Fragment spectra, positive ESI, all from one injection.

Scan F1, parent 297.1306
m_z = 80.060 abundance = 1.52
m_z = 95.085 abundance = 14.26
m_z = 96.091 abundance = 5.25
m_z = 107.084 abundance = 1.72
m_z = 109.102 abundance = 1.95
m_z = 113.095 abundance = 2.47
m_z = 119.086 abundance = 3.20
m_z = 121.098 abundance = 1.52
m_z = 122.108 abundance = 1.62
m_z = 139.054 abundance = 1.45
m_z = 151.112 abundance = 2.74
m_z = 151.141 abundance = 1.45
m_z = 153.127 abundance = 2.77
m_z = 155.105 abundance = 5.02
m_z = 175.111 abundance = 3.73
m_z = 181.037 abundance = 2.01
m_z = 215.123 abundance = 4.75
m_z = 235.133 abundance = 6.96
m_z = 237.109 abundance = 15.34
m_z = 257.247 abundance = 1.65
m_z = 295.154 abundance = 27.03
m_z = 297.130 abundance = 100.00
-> Neutral losses: C2H4O2 to 237.109. Main product ions: 237.109 C11H18NaO4+, 95.085 C7H11+. Ion C13H22NaO6+, likely [M+Na]+ of C13H22O6; structure open. tR 3.0 min.
Ranked candidates for C13H22O6 [M+Na]+: 2,2-bis(acetyloxymethyl)pentyl acetate, CCCC(COC(C)=O)(COC(C)=O)COC(C)=O (0.24); CCCCC(OC(C)=O)C(COC(C)=O)OC(C)=O (in silico) (0.04); 4,7-diacetyloxyheptyl acetate, CC(=O)OCCCC(CCCOC(C)=O)OC(C)=O (0.04); (3,5-diacetyloxy-2,4-dimethylpentyl) acetate, CC(=O)OCC(C)C(OC(C)=O)C(C)COC(C)=O (0.03); other (0.65)

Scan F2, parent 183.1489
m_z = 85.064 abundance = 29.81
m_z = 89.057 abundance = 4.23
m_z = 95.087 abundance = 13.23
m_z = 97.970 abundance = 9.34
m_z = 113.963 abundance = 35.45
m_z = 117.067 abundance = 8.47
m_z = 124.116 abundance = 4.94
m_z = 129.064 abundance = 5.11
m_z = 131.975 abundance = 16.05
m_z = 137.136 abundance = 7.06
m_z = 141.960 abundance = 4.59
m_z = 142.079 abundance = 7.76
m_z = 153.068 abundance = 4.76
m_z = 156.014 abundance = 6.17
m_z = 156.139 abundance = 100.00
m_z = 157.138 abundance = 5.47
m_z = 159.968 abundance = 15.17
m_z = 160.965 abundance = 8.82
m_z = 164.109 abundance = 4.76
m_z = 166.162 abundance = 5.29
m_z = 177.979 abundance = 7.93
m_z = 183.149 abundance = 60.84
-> Best ion formula, uncertain: C10H19N2O+. tR 3.0 min.

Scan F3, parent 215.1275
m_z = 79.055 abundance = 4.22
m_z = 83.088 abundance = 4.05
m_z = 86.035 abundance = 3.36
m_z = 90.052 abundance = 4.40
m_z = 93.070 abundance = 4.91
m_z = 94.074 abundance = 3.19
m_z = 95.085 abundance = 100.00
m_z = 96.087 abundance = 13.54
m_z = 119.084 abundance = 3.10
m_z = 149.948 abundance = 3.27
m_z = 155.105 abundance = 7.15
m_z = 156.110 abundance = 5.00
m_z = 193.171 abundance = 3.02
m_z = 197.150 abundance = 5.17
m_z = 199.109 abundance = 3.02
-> Ion C11H19O4+, likely [M+H]+ of C11H18O4; structure open. This scan alone may not settle the call. tR 3.0 min.

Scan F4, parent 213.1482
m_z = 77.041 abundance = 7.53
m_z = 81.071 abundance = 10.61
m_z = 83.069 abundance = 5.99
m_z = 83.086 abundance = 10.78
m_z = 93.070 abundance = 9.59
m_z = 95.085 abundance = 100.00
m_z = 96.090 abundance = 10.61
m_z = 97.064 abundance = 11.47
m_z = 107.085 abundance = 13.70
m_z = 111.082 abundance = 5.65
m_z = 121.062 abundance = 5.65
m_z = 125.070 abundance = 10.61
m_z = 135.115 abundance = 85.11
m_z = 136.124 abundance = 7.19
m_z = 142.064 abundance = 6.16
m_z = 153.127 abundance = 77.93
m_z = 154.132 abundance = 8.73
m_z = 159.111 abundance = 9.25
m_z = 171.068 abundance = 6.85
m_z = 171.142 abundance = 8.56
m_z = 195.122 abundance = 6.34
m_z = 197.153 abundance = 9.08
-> Neutral losses: C2H4O2 to 153.127. Ion C12H21O3+, likely [M+H]+ of C12H20O3; structure open. This scan alone may not settle the call. tR 3.0 min.
Ranked candidates for C12H20O3 [M+H]+: 2-Acetoxy-1,8-cineole, (+)-endo-, CC(=O)OC1CC2CCC1(C)OC2(C)C (0.05); [(2S)-2-[(1R,4R)-4-methyl-2-oxocyclohexyl]propyl] acetate, CC(=O)OCC(C)C1CCC(C)CC1=O (0.04); CC(=O)OC1CC2(C)CCC1C(C)(C)O2 (0.03); other (0.88)

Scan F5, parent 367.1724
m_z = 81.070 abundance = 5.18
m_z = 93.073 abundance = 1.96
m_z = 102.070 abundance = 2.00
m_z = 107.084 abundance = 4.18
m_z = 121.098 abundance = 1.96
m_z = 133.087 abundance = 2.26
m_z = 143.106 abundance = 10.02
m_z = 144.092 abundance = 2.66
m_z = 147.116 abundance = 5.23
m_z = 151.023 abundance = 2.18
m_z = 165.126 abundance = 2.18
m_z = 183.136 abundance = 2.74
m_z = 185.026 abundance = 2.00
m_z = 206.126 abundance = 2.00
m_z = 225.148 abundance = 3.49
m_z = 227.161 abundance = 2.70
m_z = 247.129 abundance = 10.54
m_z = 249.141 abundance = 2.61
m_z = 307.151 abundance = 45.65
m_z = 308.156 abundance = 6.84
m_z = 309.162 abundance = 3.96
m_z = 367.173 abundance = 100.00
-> Neutral losses: C2H4O2 to 307.151. Assigned ions: 307.151 C15H24NaO5+, 247.129 C13H20NaO3+, 143.106 C8H15O2+. Best ion formula, uncertain: C17H28NaO7+. tR 3.0 min.

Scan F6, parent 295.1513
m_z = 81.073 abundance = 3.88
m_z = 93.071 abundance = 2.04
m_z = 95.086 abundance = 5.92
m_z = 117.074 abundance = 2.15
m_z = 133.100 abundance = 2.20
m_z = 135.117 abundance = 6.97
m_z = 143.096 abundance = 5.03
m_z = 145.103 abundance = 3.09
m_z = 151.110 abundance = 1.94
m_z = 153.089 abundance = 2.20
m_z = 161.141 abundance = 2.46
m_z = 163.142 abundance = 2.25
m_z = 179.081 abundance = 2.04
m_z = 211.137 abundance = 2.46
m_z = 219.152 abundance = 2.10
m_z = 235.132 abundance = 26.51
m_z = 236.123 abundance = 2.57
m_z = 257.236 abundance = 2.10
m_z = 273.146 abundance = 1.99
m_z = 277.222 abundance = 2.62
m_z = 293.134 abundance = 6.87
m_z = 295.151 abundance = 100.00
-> Fragment formulas: 235.132 C14H19O3+, 135.117 C10H15+. Best ion formula, uncertain: C14H24NaO5+. tR 3.0 min.

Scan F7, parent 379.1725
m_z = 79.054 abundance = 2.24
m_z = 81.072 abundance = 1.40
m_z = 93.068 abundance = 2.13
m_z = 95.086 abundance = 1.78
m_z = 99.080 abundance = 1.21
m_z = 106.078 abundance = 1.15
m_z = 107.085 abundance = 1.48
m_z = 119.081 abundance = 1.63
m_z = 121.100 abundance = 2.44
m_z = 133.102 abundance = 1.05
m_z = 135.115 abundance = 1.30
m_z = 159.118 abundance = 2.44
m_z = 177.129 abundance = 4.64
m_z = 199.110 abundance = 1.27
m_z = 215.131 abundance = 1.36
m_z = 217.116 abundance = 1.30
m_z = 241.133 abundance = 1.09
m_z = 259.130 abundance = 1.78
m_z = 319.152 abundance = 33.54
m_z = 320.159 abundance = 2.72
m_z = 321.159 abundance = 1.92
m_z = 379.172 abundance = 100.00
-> Neutral losses: C2H4O2 to 319.152. Main product ions: 319.152 C16H24NaO5+, 121.100 C9H13+, 79.054 C6H7+. Best ion formula, uncertain: C18H28NaO7+. tR 3.1 min.

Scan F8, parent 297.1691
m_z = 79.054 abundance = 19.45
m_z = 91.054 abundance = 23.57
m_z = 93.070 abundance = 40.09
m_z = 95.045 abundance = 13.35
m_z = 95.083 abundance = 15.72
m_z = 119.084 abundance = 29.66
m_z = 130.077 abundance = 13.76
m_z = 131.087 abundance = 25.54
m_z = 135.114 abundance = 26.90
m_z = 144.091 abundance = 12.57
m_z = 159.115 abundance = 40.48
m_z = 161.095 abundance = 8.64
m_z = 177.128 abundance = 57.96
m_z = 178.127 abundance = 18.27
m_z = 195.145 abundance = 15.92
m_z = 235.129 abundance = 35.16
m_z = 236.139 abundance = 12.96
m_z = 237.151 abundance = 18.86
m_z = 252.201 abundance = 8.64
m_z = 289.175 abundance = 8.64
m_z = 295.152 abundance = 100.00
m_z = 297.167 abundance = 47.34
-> Assigned ions: 177.128 C12H17O+, 161.095 C11H13O+, 93.070 C7H9+, 91.054 C7H7+, 79.054 C6H7+. Best ion formula, uncertain: C16H25O5+. tR 3.1 min.

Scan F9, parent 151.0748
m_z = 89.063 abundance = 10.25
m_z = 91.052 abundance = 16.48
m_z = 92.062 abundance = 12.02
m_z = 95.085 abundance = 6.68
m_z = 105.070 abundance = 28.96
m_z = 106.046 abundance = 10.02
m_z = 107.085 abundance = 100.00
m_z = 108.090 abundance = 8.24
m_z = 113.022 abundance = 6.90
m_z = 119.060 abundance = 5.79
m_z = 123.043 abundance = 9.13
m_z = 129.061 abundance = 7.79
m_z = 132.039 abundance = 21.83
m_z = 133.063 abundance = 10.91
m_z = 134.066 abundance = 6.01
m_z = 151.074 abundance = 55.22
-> Neutral losses: H2O to 133.063, CO2 to 107.085, CH2O2 to 105.070, C2H4O2 to 91.052. Ion C9H11O2+, likely [M+H]+ of C9H10O2; structure open. This scan alone may not settle the call. tR 3.1 min.
Ranked candidates for C9H10O2 [M+H]+: 3,4-Dimethylbenzoic acid, Cc1ccc(C(=O)O)cc1C (0.09); 3,5-dimethylbenzoic acid, Cc1cc(C)cc(C(=O)O)c1 (0.05); other (0.86)

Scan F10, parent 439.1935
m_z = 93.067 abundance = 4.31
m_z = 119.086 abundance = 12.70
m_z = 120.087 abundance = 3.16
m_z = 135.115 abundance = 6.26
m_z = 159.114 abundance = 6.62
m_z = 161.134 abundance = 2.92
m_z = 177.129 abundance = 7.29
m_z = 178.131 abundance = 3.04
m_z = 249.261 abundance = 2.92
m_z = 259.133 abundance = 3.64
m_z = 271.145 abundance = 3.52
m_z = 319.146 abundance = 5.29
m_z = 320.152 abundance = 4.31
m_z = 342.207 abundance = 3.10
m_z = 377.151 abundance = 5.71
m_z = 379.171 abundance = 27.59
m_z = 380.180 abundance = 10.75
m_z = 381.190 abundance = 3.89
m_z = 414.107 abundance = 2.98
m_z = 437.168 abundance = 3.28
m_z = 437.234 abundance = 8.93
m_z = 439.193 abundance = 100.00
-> Neutral losses: C2H4O2 to 379.171. Peaks explained: 381.190 C20H29O7+, 379.171 C18H28NaO7+, 119.086 C9H11+. Best ion formula, uncertain: C20H32NaO9+. tR 3.1 min.

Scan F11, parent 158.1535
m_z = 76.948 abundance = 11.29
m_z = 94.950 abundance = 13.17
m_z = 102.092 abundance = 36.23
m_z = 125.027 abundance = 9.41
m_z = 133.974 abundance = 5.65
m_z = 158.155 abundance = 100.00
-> Composition C9H20NO+; not identified further. This scan alone may not settle the call. tR 3.1 min.

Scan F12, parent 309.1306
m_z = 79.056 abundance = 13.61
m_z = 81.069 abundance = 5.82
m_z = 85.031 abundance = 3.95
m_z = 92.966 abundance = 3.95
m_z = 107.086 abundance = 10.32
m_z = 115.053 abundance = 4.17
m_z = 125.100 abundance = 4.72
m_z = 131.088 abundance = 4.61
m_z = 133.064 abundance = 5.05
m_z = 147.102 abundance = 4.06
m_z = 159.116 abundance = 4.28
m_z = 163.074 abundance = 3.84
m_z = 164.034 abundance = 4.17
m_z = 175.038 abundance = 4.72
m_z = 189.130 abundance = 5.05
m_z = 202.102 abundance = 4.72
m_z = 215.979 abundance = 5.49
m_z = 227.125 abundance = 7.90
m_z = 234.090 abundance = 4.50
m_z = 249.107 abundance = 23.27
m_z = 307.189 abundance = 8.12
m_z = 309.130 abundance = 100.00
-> Fragments: 227.125 C10H20NaO4+, 133.064 C9H9O+, 107.086 C8H11+, 81.069 C6H9+. Best ion formula, uncertain: C14H22NaO6+. tR 3.1 min.

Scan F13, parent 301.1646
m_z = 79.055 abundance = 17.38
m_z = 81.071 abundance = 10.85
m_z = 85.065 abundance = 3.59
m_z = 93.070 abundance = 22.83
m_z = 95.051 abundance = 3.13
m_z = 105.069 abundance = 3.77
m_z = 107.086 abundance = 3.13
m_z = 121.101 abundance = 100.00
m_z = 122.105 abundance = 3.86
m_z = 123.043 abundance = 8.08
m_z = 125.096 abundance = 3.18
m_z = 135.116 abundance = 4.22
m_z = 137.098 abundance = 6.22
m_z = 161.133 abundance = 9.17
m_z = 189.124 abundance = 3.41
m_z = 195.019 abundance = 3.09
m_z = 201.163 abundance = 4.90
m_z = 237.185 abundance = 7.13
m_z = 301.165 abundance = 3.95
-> Neutral losses: C6H12O6 to 121.101. Assigned ions: 121.101 C9H13+, 93.070 C7H9+, 81.071 C6H9+, 79.055 C6H7+. Ion C15H25O6+, likely [M+H]+ of C15H24O6; structure open. tR 3.2 min.

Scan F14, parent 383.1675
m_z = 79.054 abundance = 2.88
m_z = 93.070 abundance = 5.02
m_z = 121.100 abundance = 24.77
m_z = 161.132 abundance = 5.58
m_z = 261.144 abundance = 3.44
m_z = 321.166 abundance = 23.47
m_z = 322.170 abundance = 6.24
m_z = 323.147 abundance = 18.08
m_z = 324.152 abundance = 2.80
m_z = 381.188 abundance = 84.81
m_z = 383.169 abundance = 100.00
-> Neutral losses: C2H4O2 to 323.147. Assigned ions: 321.166 C16H26NaO5+, 121.100 C9H13+. Ion C17H28NaO8+, likely [M+Na]+ of C17H28O8; structure open. tR 3.2 min.

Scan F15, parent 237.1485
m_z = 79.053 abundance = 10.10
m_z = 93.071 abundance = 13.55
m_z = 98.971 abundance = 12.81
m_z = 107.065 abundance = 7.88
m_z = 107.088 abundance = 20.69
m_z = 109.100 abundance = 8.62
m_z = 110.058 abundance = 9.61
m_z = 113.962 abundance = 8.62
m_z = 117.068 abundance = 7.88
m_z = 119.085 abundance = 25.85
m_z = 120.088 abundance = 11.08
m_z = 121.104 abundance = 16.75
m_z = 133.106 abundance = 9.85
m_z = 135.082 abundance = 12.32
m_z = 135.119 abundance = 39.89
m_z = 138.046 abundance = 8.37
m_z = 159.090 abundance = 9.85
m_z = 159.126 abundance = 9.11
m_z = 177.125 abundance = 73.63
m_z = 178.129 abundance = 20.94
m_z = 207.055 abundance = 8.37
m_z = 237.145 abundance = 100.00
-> Low-mass fragments fit 119.085 C9H11+, 79.053 C6H7+. tR 3.2 min.

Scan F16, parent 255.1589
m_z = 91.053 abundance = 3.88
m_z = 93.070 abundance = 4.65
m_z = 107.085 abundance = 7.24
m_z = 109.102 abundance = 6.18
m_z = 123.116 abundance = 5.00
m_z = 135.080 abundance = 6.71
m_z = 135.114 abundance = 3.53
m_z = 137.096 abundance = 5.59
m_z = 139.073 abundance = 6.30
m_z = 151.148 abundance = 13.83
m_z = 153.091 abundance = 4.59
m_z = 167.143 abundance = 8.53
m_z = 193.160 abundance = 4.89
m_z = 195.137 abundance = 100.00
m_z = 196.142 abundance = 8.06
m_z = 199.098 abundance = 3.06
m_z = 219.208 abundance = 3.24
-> Neutral losses: C2H4O2 to 195.137. Ion C14H23O4+, likely [M+H]+ of C14H22O4; structure open. tR 3.2 min.

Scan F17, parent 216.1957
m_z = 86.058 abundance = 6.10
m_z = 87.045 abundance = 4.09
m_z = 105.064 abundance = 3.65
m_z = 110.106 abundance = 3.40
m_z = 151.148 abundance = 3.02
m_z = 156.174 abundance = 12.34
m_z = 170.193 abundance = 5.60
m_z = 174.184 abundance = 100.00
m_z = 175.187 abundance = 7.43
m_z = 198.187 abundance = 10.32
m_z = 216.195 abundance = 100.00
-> Neutral losses: C2H2O to 174.184, C2H4O2 to 156.174. Ion C12H26NO2+, likely [M+H]+ of C12H25NO2; structure open. This scan alone may not settle the call. tR 3.2 min.
Ranked candidates for C12H25NO2 [M+H]+: CC(=O)NCCCCCCCCCCO (in silico) (0.13); CCCCCCCCN(CCO)C(C)=O (in silico) (0.04); other (0.83)

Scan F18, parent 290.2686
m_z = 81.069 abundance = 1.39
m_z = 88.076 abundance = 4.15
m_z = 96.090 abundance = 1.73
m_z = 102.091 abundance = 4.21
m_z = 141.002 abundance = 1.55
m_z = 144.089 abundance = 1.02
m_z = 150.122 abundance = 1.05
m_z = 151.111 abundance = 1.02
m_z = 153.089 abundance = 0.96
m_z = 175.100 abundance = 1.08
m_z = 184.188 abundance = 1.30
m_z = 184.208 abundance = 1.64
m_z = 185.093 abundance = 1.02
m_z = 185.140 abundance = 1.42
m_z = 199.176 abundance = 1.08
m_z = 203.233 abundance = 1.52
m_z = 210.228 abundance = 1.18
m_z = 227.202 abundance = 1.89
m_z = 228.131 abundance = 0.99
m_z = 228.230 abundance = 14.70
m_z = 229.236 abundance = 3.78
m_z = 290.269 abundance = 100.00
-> Fragments: 151.111 C10H15O+, 102.091 C5H12NO+, 88.076 C4H10NO+, 81.069 C6H9+. Best ion formula, uncertain: C16H36NO3+. tR 3.2 min.

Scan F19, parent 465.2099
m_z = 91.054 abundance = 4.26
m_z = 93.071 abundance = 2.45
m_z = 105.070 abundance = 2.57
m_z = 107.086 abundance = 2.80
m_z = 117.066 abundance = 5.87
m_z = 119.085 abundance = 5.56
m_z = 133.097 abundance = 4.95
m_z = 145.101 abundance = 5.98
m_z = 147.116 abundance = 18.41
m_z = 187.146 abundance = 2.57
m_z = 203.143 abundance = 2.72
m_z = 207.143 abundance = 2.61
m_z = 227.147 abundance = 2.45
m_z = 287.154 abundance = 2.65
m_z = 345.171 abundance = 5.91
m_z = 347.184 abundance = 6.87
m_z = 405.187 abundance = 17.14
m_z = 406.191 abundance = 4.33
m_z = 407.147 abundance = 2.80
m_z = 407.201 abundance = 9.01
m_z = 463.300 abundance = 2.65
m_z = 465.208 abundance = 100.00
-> Neutral losses: C2H4O2 to 405.187. Best ion formula, uncertain: C22H34NaO9+. tR 3.3 min.

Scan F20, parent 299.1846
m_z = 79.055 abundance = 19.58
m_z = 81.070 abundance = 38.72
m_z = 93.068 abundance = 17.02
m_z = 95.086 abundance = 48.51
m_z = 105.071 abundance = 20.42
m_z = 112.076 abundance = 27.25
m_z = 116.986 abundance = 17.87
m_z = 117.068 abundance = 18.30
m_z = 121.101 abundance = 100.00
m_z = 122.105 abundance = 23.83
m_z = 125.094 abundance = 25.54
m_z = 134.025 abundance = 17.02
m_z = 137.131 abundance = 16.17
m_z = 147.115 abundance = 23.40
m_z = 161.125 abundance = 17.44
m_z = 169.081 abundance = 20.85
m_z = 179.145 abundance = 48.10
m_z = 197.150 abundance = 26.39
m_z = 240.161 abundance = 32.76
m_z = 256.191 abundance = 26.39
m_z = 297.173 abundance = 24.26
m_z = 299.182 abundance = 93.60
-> Neutral losses: C6H10O5 to 137.131. Low-mass fragments fit 121.101 C9H13+, 95.086 C7H11+, 81.070 C6H9+. tR 3.3 min.

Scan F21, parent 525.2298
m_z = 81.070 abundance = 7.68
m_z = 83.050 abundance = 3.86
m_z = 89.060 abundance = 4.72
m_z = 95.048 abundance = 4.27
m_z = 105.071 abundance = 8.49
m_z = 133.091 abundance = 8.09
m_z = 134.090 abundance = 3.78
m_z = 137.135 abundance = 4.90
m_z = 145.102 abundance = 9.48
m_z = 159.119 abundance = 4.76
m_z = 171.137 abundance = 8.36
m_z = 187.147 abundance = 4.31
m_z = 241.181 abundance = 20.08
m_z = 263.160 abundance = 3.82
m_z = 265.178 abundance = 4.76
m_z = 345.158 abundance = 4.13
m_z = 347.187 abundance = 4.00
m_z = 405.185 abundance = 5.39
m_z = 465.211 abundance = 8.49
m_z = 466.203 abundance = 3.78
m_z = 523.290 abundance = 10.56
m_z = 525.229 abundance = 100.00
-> Best ion formula, uncertain: C24H38NaO11+. This scan alone may not settle the call. tR 3.3 min.

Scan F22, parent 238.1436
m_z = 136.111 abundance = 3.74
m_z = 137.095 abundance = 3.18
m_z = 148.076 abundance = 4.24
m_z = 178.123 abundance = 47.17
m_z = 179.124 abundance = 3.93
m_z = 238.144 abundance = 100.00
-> Neutral losses: C2H4O2 to 178.123. Peaks explained: 178.123 C11H16NO+, 148.076 C9H10NO+. Ion C13H20NO3+, likely [M+H]+ of C13H19NO3; structure open. tR 3.3 min.

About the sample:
Organism or sample type: Homo sapiens
Acquired on: maXis
Material: feces (swab extract)
Extract: 90% ethanol
Dataset: AMG 500 09202016
